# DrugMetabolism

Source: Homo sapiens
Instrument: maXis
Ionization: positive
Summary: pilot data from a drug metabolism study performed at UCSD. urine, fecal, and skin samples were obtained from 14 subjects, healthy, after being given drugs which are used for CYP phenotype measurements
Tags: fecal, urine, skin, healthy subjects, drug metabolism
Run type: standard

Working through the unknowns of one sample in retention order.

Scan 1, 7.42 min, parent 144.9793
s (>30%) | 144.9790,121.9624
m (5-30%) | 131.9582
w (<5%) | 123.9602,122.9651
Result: Likely inorganic or metal-containing ion. This scan alone may not settle the call. Confidence 0.69.

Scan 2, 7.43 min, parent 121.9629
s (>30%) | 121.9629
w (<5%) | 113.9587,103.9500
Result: Likely inorganic or metal-containing ion. This scan alone may not settle the call. Confidence 0.78.

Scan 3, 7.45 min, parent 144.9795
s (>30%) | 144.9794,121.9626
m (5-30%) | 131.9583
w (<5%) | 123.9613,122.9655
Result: Likely inorganic or metal-containing ion. This scan alone may not settle the call. Confidence 0.68.

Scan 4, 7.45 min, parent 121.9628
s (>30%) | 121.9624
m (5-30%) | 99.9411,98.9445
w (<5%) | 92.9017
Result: Likely inorganic or metal-containing ion. This scan alone may not settle the call. Confidence 0.76.

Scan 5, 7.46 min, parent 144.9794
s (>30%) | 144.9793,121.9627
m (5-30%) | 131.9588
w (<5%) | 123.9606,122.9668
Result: Likely inorganic or metal-containing ion. This scan alone may not settle the call. Confidence 0.65.

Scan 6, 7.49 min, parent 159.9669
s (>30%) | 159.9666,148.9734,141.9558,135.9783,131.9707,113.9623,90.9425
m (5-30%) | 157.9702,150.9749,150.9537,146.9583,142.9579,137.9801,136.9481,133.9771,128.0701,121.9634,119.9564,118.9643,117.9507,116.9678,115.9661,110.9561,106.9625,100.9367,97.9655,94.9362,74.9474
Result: Likely inorganic or metal-containing ion. This scan alone may not settle the call. Confidence 0.78.

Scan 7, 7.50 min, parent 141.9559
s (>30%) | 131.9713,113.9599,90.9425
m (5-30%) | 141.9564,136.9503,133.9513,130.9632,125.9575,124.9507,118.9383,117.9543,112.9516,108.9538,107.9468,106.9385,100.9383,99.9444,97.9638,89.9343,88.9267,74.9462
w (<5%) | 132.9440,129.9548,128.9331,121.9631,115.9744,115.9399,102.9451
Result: Likely inorganic or metal-containing ion. Confidence 0.80.

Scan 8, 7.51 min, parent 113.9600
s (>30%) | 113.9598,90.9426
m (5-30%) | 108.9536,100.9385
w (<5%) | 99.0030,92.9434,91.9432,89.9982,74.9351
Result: Likely inorganic or metal-containing ion. Confidence 0.80.

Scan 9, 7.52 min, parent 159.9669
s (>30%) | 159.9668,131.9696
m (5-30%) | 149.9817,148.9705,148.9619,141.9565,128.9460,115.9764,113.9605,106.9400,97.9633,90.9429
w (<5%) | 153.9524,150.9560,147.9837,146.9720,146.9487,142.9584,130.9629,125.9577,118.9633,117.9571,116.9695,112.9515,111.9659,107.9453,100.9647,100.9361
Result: Likely inorganic or metal-containing ion. This scan alone may not settle the call. Confidence 0.78.

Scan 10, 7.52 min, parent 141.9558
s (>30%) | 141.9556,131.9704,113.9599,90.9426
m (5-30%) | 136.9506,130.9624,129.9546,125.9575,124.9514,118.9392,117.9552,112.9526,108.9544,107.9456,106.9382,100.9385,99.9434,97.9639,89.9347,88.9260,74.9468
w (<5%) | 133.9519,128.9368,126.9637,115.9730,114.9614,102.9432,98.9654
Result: Likely inorganic or metal-containing ion. Confidence 0.80.

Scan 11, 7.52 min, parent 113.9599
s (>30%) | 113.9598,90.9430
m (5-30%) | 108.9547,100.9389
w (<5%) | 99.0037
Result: Likely inorganic or metal-containing ion. Confidence 0.80.

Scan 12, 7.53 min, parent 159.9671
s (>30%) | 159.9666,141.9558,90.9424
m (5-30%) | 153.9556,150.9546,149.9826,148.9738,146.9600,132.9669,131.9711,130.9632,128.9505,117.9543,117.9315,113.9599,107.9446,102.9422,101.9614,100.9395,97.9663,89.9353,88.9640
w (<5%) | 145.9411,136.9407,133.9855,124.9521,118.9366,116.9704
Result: Likely inorganic or metal-containing ion. This scan alone may not settle the call. Confidence 0.75.

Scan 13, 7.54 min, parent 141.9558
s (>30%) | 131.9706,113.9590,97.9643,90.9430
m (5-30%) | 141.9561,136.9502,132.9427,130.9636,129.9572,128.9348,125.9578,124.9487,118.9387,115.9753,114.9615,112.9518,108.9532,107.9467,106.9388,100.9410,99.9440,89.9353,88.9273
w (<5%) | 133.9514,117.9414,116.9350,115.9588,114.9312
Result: Likely inorganic or metal-containing ion. Confidence 0.80.

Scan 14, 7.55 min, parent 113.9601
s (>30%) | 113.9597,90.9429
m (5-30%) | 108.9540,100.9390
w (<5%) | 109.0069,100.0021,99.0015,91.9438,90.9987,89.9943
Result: Likely inorganic or metal-containing ion. Confidence 0.80.

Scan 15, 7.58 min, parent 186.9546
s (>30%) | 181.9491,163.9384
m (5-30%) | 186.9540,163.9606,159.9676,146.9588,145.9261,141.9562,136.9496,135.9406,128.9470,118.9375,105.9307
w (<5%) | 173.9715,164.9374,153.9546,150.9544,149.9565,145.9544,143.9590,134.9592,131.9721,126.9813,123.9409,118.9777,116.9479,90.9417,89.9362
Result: Likely inorganic or metal-containing ion. Confidence 0.80.

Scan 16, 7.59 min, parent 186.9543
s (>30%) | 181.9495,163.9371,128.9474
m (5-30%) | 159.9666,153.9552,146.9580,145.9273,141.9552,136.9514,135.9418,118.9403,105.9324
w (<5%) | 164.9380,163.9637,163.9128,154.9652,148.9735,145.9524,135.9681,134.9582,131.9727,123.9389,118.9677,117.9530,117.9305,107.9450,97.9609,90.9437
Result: Likely inorganic or metal-containing ion. Confidence 0.80.

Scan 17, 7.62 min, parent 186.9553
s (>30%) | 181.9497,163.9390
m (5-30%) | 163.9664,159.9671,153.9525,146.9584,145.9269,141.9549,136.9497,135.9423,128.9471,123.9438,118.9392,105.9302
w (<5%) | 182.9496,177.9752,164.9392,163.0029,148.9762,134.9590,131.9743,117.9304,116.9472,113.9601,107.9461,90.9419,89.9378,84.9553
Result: Likely inorganic or metal-containing ion. Confidence 0.80.
